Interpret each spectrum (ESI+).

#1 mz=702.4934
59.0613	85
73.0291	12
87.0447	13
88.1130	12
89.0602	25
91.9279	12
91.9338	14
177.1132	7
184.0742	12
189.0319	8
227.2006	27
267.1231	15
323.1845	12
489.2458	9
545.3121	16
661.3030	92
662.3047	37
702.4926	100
Best ion formula, uncertain: C41H68NO8+. This scan alone may not settle the call. RT = 4.3 min

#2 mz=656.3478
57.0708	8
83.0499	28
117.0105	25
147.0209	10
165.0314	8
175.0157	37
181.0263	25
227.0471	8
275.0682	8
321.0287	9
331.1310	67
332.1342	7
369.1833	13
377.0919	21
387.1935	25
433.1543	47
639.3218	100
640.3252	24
Neutral losses: NH3 to 639.3218. By mass alone: 57.0708 C4H9+. RT = 4.3 min

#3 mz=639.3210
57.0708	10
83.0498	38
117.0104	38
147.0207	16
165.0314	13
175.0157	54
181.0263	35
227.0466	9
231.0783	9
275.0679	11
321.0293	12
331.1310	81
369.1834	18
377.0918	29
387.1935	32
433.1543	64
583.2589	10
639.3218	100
Neutral losses: C4H8 to 583.2589. By mass alone: 57.0708 C4H9+. RT = 4.3 min

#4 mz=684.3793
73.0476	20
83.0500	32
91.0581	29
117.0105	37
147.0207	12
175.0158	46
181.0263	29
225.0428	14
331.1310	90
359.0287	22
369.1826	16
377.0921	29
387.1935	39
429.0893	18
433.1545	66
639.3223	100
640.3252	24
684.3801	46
Neutral losses: C2H7N to 639.3223. RT = 4.3 min

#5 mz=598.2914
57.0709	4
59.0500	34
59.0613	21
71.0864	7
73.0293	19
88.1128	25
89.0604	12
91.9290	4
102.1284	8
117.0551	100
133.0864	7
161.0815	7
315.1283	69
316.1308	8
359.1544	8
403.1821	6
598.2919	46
By mass alone: 117.0551 C5H9O3+, 102.1284 C6H16N+, 89.0604 C4H9O2+, 88.1128 C5H14N+, 73.0293 C3H5O2+, 71.0864 C5H11+, 59.0613 C2H7N2+, 59.0500 C3H7O+. RT = 4.3 min

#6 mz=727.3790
59.0613	100 C2H7N2+
88.1128	44 C5H14N+
89.1161	4
727.3849	15 C36H61N2O9P2+ precursor
Best ion formula, uncertain: C36H61N2O9P2+. This ion alone may not settle the call. RT = 4.3 min

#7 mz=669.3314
57.0708	9 C4H9+
59.0613	7
83.0499	65 C5H7O+
129.0702	5 C10H9+
147.1171	12 C11H15+
175.0157	8 C6H8O4P+
181.0263	96 C5H10O5P+
189.0315	29 C7H10O4P+
227.0471	17 C10H12O4P+
241.0626	5 C11H14O4P+
245.0941	9 C11H18O4P+
283.1099	11 C14H20O4P+
313.1204	39 C15H22O5P+
369.1831	61 C19H30O5P+
370.1862	7
557.2075	18 C26H39O9P2+ (loss of C8H16)
613.2702	24 C30H47O9P2+ (loss of C4H8)
669.3326	100 C34H55O9P2+ precursor
C34H55O9P2+; most likely C34H54O9P2 as [M+H]+. No structure assigned. RT = 4.3 min.
Possible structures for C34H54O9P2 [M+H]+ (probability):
COP(=O)(OCC1(CO)COP(=O)(Oc2ccc(C(C)(C)C)cc2C(C)(C)C)OC1)Oc1ccc(C(C)(C)C)cc1C(C)(C)C (in silico) (0.19)
not listed (0.81)

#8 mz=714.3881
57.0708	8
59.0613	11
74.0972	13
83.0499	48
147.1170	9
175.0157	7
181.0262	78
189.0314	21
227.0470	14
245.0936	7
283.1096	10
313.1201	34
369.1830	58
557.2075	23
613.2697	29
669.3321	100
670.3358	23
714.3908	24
Neutral losses: C2H7N to 669.3321. By mass alone: 74.0972 C4H12N+, 59.0613 C2H7N2+, 57.0708 C4H9+. RT = 4.3 min

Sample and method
Species: Homo sapiens
Acquired on: Q-Exactive
Preparation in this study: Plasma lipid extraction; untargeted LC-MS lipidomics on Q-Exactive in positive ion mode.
Clinical group: early-stage lung cancer
Method: positive mode LC-MS, Q-Exactive
Material: plasma
Data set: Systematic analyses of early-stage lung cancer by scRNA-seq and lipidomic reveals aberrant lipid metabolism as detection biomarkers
